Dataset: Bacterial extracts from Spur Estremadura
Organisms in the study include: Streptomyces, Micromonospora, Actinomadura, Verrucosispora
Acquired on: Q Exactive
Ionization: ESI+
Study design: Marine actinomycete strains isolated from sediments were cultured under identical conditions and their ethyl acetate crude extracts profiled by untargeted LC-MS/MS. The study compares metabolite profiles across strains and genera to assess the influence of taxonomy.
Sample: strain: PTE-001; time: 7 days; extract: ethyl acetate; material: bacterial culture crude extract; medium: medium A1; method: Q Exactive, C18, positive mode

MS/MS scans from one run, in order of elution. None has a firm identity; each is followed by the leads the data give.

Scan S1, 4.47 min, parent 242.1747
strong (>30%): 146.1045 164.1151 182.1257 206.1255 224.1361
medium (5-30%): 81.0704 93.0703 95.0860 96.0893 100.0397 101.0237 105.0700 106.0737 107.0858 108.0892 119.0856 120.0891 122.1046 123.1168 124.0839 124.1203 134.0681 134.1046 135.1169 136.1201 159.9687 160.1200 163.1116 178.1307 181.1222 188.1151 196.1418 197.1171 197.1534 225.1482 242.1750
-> Mass differences fit NH3 to 225.1482, CH3NO to 197.1534, C2H7N to 197.1171. Low-mass fragments fit 135.1169 C10H15+, 123.1168 C9H15+, 107.0858 C8H11+, 101.0237 C4H5O3+, 100.0397 C4H6NO2+, 95.0860 C7H11+, 93.0703 C7H9+.

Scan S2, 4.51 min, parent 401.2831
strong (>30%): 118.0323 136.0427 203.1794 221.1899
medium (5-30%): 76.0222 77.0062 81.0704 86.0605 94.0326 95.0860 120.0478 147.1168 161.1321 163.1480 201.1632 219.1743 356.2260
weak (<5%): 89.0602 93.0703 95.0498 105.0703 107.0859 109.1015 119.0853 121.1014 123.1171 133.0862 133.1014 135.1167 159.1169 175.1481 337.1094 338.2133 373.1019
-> Low-mass fragments fit 163.1480 C12H19+, 161.1321 C12H17+, 147.1168 C11H15+, 95.0860 C7H11+, 86.0605 C4H8NO+, 81.0704 C6H9+. Ranked ion formulas (unconfirmed): C21H41N2O3S+ (score 0.50, explains 91%).

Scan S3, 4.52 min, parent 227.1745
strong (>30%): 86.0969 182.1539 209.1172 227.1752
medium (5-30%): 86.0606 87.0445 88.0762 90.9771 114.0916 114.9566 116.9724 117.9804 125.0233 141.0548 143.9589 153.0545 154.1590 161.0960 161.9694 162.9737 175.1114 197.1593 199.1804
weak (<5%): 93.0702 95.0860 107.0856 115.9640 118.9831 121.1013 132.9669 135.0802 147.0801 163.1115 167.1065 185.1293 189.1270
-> Best ion formula, uncertain: C12H23N2O2+. This scan alone may not settle the call. (p = 0.72).
Annotated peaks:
m/z 86.0606 C4H8NO+
m/z 86.0969 C5H12N+
m/z 87.0445 C4H7O2+
m/z 88.0762 C4H10NO+
m/z 107.0856 C8H11+
m/z 114.0916 C6H12NO+
m/z 121.1013 C9H13+
m/z 135.0802 C9H11O+ (loss of C3H12N2O)
m/z 154.1590 C10H20N+ (loss of C2H3NO2)
m/z 182.1539 C11H20NO+ (loss of CH3NO)
m/z 185.1293 C9H17N2O2+ (loss of C3H6)
m/z 199.1804 C11H23N2O+ (loss of CO)
m/z 227.1752 precursor

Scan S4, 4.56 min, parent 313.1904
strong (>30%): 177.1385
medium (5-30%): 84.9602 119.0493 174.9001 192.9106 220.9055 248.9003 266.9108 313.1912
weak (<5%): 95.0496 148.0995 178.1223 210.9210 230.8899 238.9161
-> Ranked ion formulas (unconfirmed): C19H25N2O2+ (score 0.48, explains 45%).

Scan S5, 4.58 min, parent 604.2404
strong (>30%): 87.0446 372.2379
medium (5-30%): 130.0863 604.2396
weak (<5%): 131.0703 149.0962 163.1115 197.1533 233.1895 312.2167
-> Low-mass fragments fit 130.0863 C6H12NO2+, 87.0446 C4H7O2+. Ranked ion formulas (unconfirmed): C30H38NO12+ (score 0.17, explains 97%).

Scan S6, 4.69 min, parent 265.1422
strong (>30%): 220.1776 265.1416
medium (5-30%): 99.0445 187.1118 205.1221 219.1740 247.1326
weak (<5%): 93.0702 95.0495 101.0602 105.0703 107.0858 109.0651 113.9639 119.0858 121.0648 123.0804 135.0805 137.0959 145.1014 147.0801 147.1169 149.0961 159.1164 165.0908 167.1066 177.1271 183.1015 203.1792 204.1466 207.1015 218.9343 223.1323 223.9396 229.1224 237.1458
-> Mass differences fit H2O to 247.1326, C2H4O2 to 205.1221. Low-mass fragments fit 145.1014 C11H13+, 135.0805 C9H11O+, 119.0858 C9H11+, 101.0602 C5H9O2+, 99.0445 C5H7O2+.

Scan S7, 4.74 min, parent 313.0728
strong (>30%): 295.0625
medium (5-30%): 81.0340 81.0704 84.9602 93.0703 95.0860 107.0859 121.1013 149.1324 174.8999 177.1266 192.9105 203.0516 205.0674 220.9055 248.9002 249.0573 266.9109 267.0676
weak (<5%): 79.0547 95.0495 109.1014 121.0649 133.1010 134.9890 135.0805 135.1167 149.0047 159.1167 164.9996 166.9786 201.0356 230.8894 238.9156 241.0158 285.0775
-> Mass differences fit H2O to 295.0625, CH2O2 to 267.0676. Low-mass fragments fit 121.1013 C9H13+, 107.0859 C8H11+, 95.0860 C7H11+, 93.0703 C7H9+, 81.0340 C5H5O+.

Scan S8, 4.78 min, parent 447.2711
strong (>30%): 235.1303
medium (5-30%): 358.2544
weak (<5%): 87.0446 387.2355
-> Best ion formula, uncertain: C24H40NaO6+. (p = 0.73).
Annotated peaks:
m/z 235.1303 C12H20NaO3+

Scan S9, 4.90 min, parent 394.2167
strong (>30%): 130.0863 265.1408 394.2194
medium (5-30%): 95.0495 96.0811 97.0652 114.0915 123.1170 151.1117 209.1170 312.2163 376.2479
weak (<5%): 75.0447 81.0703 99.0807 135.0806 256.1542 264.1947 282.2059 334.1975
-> Low-mass fragments fit 151.1117 C10H15O+, 130.0863 C6H12NO2+, 123.1170 C9H15+, 114.0915 C6H12NO+, 97.0652 C6H9O+, 96.0811 C6H10N+, 95.0495 C6H7O+.

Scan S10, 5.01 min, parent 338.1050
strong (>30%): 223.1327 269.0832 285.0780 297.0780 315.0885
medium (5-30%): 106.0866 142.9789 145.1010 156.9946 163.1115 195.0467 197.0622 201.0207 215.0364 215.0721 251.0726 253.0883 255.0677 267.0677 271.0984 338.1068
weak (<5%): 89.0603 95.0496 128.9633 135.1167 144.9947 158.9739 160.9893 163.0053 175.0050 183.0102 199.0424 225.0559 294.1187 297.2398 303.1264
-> Low-mass fragments fit 163.1115 C11H15O+, 145.1010 C11H13+, 106.0866 C4H12NO2+.

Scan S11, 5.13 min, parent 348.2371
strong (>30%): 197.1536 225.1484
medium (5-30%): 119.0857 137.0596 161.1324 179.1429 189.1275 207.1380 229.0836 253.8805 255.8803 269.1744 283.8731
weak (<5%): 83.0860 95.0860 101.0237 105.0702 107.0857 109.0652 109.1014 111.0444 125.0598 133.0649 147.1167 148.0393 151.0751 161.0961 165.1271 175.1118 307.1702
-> Low-mass fragments fit 161.1324 C12H17+, 137.0596 C8H9O2+, 119.0857 C9H11+. Ranked ion formulas (unconfirmed): C17H34NO6+ (score 0.10, explains 58%).

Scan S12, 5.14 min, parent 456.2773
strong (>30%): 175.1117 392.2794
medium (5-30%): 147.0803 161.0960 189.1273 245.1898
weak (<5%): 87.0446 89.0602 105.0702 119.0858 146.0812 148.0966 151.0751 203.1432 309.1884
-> Ranked ion formulas (unconfirmed): C24H42NO5S+ (score 0.85, explains 98%). Under C24H42NO5S+: main product ions: 392.2794 C23H38NO4+, 245.1898 C17H25O+, 189.1273 C13H17O+, 175.1117 C12H15O+, 161.0960 C11H13O+, 148.0966 C6H14NO3+, 147.0803 C10H11O+, 87.0446 C4H7O2+.

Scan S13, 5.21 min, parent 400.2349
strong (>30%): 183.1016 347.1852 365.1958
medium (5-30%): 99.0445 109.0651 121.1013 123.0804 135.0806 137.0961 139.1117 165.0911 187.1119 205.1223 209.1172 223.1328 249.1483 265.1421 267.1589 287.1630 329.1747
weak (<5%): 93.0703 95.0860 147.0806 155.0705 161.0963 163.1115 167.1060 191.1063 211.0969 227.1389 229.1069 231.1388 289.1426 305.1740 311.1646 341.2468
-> Low-mass fragments fit 165.0911 C10H13O2+, 139.1117 C9H15O+, 137.0961 C9H13O+, 135.0806 C9H11O+, 123.0804 C8H11O+, 121.1013 C9H13+, 109.0651 C7H9O+, 99.0445 C5H7O2+.

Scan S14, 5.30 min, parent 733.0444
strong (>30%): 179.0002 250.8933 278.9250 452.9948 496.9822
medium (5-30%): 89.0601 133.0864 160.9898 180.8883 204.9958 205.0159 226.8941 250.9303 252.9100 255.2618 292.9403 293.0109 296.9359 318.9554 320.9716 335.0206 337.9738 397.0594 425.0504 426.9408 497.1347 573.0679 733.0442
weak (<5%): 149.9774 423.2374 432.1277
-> Low-mass fragments fit 133.0864 C6H13O3+, 89.0601 C4H9O2+.

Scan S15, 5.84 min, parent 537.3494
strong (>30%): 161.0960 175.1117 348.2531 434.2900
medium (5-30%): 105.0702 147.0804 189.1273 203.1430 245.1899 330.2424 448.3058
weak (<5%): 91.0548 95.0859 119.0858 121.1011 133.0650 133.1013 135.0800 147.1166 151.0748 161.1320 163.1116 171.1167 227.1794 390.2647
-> Low-mass fragments fit 105.0702 C8H9+. Ranked ion formulas (unconfirmed): C24H49N4O9+ (score 0.13, explains 98%).

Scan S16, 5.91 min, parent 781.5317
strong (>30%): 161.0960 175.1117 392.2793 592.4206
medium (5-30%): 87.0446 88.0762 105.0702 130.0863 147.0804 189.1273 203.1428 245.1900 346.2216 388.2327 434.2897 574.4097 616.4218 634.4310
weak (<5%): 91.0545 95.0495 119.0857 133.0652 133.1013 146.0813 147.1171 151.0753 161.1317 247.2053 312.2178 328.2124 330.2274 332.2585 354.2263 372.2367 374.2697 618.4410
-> Low-mass fragments fit 130.0863 C6H12NO2+, 105.0702 C8H9+, 88.0762 C4H10NO+.
